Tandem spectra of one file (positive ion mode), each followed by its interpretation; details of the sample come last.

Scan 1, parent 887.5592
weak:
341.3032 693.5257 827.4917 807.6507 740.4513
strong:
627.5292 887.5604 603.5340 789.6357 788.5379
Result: Tentatively the lipid PI 38:4 (C47H83O13P, [M+H]+). Eluted at 5.9 min.
Annotated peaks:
  341.3032 = C21H41O3+
  603.5340 = C39H71O4+
  887.5604 = precursor

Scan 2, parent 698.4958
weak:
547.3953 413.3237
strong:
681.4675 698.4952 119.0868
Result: Small ions: 119.0868 C9H11+. Tentative formulas, best first: C37H68N3O9+ (100% of fragment height). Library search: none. Eluted at 6.2 min.

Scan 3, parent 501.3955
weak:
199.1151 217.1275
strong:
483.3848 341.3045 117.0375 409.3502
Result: Tentative formulas, best first: C29H57O4S+ (71% of fragment height). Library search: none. Eluted at 5.8 min.

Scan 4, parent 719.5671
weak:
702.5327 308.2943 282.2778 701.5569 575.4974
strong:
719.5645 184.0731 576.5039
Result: Best ion formula, uncertain: C39H80N2O7P+. Eluted at 5.8 min.
Annotated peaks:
  184.0731 = C5H15NO4P+
  282.2778 = C18H36NO+
  308.2943 = C20H38NO+
  701.5569 = C39H78N2O6P+ loss of H2O
  719.5645 = precursor

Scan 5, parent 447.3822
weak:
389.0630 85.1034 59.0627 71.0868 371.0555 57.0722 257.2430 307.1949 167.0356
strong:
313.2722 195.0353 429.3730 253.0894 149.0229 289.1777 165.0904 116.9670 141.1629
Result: Best ion formula, uncertain: C29H51O3+. Eluted at 5.6 min.
Ranked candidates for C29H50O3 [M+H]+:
  Tocopherylquinone, CC1=C(C)C(=O)C(CCC(C)(O)CCCC(C)CCCC(C)CCCC(C)C)=C(C)C1=O, p=0.48
  not listed, p=0.52
Annotated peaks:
  71.0868 = C5H11+
  141.1629 = C10H21+
  165.0904 = C10H13O2+
  313.2722 = C19H37O3+ loss of C10H14
  429.3730 = C29H49O2+ loss of H2O

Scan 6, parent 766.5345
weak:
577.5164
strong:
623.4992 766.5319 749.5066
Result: Best ion formula, uncertain: C43H77NO8P+. Eluted at 5.7 min.
Annotated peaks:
  577.5164 = C37H69O4+ loss of C6H8NO4P
  749.5066 = C43H74O8P+ loss of NH3
  766.5319 = precursor

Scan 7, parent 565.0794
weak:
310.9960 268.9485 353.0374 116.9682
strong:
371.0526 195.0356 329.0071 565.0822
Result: Tentative formulas, best first: C16H27N2O16P2+ (92% of fragment height). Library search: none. Eluted at 5.6 min.

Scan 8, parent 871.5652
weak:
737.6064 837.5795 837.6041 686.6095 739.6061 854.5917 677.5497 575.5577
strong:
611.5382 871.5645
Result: Likely the lipid PI O-38:5 (C47H83O12P, [M+H]+). Eluted at 5.7 min.
Annotated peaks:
  611.5382 = C41H71O3+
  871.5645 = precursor

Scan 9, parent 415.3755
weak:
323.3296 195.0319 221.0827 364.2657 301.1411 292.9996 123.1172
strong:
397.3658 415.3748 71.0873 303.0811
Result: Tentatively the lipid MG 22:0 (C25H50O4, [M+H]+). Eluted at 5.7 min.
Annotated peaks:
  323.3296 = C22H43O+ loss of C3H8O3
  397.3658 = C25H49O3+ loss of H2O
  415.3748 = precursor

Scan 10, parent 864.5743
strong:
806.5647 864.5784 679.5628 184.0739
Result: Likely the lipid PS 42:6 (C48H82NO10P, [M+H]+). A better scan would help confirm this. Eluted at 6.0 min.
Annotated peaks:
  184.0739 = C5H15NO4P+
  806.5647 = C46H81NO8P+ loss of C2H2O2
  864.5784 = precursor

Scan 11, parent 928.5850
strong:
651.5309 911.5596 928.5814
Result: Tentatively the lipid PI 40:6 (C49H83O13P, [M+NH4]+). Eluted at 5.8 min.
Annotated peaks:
  911.5596 = C49H84O13P+ loss of NH3
  928.5814 = precursor

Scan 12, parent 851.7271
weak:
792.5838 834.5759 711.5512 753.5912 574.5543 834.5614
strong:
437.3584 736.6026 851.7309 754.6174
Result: Tentatively the lipid MG 22:0 (C25H50O4, [2M+Na]+). This ion alone may not settle the call. Eluted at 5.7 min.
Annotated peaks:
  437.3584 = C25H50NaO4+
  851.7309 = precursor

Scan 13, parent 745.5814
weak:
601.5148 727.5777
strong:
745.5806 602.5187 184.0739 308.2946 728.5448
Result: Tentatively the lipid SM 36:2;O3 (C41H82N2O7P, [M]+). Eluted at 5.9 min.
Annotated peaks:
  184.0739 = C5H15NO4P+
  308.2946 = C20H38NO+
  745.5806 = precursor

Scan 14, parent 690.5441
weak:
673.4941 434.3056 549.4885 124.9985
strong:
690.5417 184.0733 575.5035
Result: Likely the lipid PC O-30:1 (C38H76NO7P, [M+H]+). Eluted at 6.2 min.
Annotated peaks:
  184.0733 = C5H15NO4P+
  434.3056 = C22H45NO5P+
  549.4885 = C35H65O4+ loss of C3H12NO3P
  575.5035 = C37H67O4+ loss of CH10NO3P
  690.5417 = precursor

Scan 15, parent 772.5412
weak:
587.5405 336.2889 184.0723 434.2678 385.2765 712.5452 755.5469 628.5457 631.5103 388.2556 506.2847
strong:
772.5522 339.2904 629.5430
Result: Tentatively the lipid PS O-36:3 (C42H78NO9P, [M+H]+). Eluted at 6.2 min.
Annotated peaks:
  184.0723 = C5H15NO4P+
  336.2889 = C21H38NO2+
  339.2904 = C21H39O3+
  434.2678 = C21H41NO6P+
  587.5405 = C39H71O3+ loss of C3H8NO6P
  772.5522 = precursor

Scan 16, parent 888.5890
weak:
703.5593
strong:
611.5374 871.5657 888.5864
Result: C47H87NO12P+; most likely C47H83O12P as [M+NH4]+. No structure assigned. Eluted at 5.7 min.
Annotated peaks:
  611.5374 = C41H71O3+
  871.5657 = C47H84O12P+ loss of NH3
  888.5864 = precursor

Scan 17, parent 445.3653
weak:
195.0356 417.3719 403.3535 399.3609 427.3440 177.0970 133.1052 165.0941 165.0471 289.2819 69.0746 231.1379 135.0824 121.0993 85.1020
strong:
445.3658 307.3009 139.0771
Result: Best ion formula, uncertain: C29H49O3+. Eluted at 5.7 min.

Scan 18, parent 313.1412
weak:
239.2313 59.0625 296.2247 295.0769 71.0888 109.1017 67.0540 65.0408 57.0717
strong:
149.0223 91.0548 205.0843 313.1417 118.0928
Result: Small ions: 109.1017 C8H13+, 91.0548 C7H7+. Formula: undetermined. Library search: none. Eluted at 5.6 min.

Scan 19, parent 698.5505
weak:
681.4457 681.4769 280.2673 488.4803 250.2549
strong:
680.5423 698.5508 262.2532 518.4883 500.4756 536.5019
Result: Neutral losses: H2O to 680.5423, C6H10O5 to 536.5019, C6H12O6 to 518.4883. Formula: undetermined. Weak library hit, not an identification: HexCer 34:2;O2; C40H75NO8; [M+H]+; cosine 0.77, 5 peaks. Eluted at 5.7 min.

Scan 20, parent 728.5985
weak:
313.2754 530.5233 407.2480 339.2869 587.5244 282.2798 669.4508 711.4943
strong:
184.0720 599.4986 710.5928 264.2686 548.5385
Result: Neutral losses: H2O to 710.5928, C6H12O6 to 548.5385. Formula: undetermined. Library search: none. Eluted at 5.6 min.

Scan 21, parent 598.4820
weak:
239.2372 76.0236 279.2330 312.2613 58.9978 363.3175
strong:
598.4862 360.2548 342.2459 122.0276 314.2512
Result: Best ion formula, uncertain: C35H68NO4S+. Likely class: Carboxylic acids and derivatives. Eluted at 5.9 min.
Ranked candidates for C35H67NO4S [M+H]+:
  2-[di(hexadecanoyl)amino]-3-sulfanylpropanoic acid, CCCCCCCCCCCCCCCC(=O)N(C(=O)CCCCCCCCCCCCCCC)C(CS)C(=O)O, p=0.24
  2-(hexadecanoylamino)-3-hexadecanoylsulfanylpropanoic acid, CCCCCCCCCCCCCCCC(=O)NC(CSC(=O)CCCCCCCCCCCCCCC)C(=O)O, p=0.13
  not listed, p=0.63
Annotated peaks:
  122.0276 = C3H8NO2S+
  239.2372 = C16H31O+
  279.2330 = C18H31O2+
  314.2512 = C18H36NOS+
  342.2459 = C19H36NO2S+
  360.2548 = C19H38NO3S+
  598.4862 = precursor

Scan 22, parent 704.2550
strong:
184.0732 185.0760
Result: Tentative formulas, best first: C38H39N3NaO9+ (84% of fragment height). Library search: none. Eluted at 6.1 min.

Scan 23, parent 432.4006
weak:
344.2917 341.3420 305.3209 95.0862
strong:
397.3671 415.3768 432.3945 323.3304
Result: Tentatively the lipid MG 22:0 (C25H50O4, [M+NH4]+). Eluted at 5.7 min.
Annotated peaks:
  323.3304 = C22H43O+ loss of C3H11NO3
  341.3420 = C22H45O2+ loss of C3H9NO2
  397.3671 = C25H49O3+ loss of H2O + NH3
  415.3768 = C25H51O4+ loss of NH3

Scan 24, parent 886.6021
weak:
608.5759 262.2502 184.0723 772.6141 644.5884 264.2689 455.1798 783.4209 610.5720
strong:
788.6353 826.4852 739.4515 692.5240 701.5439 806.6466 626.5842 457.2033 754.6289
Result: Likely the lipid SHexCer 40:1;O2 (C46H89NO11S, [M+Na]+). A better scan would help confirm this. Eluted at 6.0 min.
Annotated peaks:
  262.2502 = C16H33NNa+
  264.2689 = C18H34N+
  626.5842 = C40H77NNaO2+
  692.5240 = C39H75NNaO5S+ loss of C7H14O6
  788.6353 = C46H87NNaO7+ loss of H2O4S
  806.6466 = C46H89NNaO8+ loss of SO3

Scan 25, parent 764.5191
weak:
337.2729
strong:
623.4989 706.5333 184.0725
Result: Composition C43H75NO8P+; not identified further. Likely class: Glycerophospholipids. Eluted at 6.2 min.
Annotated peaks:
  184.0725 = C5H15NO4P+
  337.2729 = C21H37O3+

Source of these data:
Organism or sample type: Mus musculus
Treatment: high-fat diet (54% kcal lard)
Strain: BL6 (C57BL/6J)
Method: QTOF positive mode
Genotype: db/+ heterozygote
Material: sciatic nerve
Time: 36 weeks of age
Dataset: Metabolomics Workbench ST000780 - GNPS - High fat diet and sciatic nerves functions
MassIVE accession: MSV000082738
